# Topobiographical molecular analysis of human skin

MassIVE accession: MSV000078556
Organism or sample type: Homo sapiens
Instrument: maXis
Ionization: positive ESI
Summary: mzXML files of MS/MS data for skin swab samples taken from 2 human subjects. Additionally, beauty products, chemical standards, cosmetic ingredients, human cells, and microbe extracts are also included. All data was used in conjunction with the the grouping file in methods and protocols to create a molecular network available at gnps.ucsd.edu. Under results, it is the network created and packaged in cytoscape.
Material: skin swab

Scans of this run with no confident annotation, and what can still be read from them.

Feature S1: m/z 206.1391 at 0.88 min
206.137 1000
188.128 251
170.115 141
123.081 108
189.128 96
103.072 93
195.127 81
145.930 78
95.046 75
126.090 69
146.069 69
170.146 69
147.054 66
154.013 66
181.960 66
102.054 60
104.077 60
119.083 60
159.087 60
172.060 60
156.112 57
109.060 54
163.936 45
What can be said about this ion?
Ion formula C9H20NO4+; adduct and structure open.

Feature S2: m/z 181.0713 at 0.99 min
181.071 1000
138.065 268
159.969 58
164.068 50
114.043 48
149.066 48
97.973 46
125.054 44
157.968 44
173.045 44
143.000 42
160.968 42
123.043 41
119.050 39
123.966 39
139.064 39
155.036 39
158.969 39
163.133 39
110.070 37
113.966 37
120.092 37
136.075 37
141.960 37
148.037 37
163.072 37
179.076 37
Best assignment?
Ion formula C7H9N4O2+; adduct and structure open. This scan alone may not settle the call.

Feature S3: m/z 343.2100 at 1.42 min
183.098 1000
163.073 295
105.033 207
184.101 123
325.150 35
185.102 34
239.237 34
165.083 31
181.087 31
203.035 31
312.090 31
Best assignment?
Tentative composition C16H32NaO6+. This scan alone may not settle the call.
Annotated peaks: 105.033: C7H5O+; 183.098: C8H16NaO3+

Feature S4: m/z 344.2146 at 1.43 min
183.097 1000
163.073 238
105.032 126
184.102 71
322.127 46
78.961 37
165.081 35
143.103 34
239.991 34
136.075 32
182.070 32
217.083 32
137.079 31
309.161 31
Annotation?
Tentative composition C16H32NaO6+. What was isolated is the M+1 isotope of that ion.

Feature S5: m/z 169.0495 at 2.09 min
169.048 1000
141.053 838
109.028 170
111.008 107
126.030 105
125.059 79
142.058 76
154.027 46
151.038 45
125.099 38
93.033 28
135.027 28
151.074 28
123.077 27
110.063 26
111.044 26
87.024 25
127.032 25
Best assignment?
Ion C8H9O4+, likely [M+H]+ of C8H8O4; structure open.
Annotated peaks: 109.028: C6H5O2+ loss of C2H4O2; 111.008: C5H3O3+ loss of C3H6O; 125.059: C7H9O2+ loss of CO2; 141.053: C7H9O3+ loss of CO; 151.038: C8H7O3+ loss of H2O; 169.048: precursor
Possible structures for C8H8O4 [M+H]+ (probability): 2,6-Dimethoxyquinone, COC1=CC(=O)C=C(OC)C1=O (30%); 2,5-Dimethoxy-1,4-benzoquinone, COC1=CC(=O)C(OC)=CC1=O (17%); 4,5-dimethoxycyclohexa-3,5-diene-1,2-dione, COC1=CC(=O)C(=O)C=C1OC (9%); 3,5-dimethoxycyclohexa-3,5-diene-1,2-dione, COC1=CC(=O)C(=O)C(OC)=C1 (5%); other (39%)

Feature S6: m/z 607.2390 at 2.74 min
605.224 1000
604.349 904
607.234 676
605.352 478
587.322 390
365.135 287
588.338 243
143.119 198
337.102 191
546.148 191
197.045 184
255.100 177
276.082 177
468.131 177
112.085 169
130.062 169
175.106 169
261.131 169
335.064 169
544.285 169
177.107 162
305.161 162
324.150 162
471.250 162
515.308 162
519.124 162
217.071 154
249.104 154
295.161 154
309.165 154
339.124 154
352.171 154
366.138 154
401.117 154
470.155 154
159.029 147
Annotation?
Tentative composition C28H40NaO13+. This ion alone may not settle the call.

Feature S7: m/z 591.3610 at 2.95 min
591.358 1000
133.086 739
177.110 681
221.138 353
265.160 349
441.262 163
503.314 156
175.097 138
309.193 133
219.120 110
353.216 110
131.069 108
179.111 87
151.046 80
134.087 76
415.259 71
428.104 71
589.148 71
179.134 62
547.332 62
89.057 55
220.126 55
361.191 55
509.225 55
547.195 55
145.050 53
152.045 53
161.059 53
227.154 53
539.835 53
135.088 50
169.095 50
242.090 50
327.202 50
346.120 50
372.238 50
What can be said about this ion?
[M+H]+ of C26H54O14, probably HO-PEG13-OH, OCCOCCOCCOCCOCCOCCOCCOCCOCCOCCOCCOCCOCCO.
Annotated peaks: 131.069: C6H11O3+; 133.086: C6H13O3+; 145.050: C6H9O4+; 161.059: C10H9O2+; 175.097: C8H15O4+; 177.110: C8H17O4+; 219.120: C10H19O5+; 221.138: C10H21O5+; 265.160: C19H21O+; 327.202: C14H31O8+; 353.216: C16H33O8+; 441.262: C20H41O10+; 547.332: C24H51O13+ loss of C2H4O; 591.358: precursor
Possible structures for C26H54O14 [M+H]+ (probability): HO-PEG13-OH, OCCOCCOCCOCCOCCOCCOCCOCCOCCOCCOCCOCCOCCO (83%); other (17%)

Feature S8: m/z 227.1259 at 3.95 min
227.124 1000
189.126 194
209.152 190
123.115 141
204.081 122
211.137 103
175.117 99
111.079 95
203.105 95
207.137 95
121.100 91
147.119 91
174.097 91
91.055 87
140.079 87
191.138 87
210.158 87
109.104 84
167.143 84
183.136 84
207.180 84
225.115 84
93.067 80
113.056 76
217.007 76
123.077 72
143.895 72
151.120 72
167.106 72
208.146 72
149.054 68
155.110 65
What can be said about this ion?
Tentative composition C12H19O4+. This spectrum alone may not be enough to confirm it.

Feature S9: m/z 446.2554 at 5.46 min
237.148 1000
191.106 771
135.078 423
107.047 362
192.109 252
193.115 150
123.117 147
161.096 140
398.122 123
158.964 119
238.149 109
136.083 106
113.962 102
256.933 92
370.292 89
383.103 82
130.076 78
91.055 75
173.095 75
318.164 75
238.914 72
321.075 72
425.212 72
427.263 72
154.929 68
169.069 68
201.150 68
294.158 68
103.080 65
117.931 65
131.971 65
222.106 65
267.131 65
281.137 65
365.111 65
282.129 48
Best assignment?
Tentative composition C25H36NO6+.
Annotated peaks: 91.055: C7H7+; 107.047: C7H7O+; 123.117: C9H15+; 161.096: C11H13O+; 169.069: C5H13O6+; 173.095: C12H13O+; 191.106: C12H15O2+; 237.148: C14H21O3+; 281.137: C15H21O5+; 282.129: C14H20NO5+

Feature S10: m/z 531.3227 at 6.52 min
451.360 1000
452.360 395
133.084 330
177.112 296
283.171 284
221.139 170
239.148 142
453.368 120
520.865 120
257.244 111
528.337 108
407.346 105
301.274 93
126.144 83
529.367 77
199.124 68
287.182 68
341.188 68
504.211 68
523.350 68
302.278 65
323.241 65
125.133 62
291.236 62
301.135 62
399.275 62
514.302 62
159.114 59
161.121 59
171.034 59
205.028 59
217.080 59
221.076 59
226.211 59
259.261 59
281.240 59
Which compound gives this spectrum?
[M+H]+ of C24H50O10S; a weak lead is CCCCCCCCCCCCOCCOCCOCCOCCOCCOCCOS(=O)(=O)O or something close to it. This scan alone may not settle the call.
Annotated peaks: 125.133: C9H17+; 133.084: C6H13O3+; 159.114: C12H15+; 177.112: C8H17O4+; 221.139: C10H21O5+; 257.244: C16H33O2+; 259.261: C16H35O2+; 291.236: C16H35O2S+; 301.274: C18H37O3+; 323.241: C16H35O6+; 399.275: C22H39O6+; 451.360: C24H51O7+ loss of SO3
Possible structures for C24H50O10S [M+H]+ (probability): CCCCCCCCCCCCOCCOCCOCCOCCOCCOCCOS(=O)(=O)O (54%); other (46%)

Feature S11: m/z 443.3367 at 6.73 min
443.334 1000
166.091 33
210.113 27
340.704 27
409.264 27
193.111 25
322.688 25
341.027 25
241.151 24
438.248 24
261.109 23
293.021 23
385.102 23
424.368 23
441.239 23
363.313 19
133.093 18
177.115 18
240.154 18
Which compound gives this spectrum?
Ion formula C23H48NaO6+; adduct and structure open. This ion alone may not settle the call.
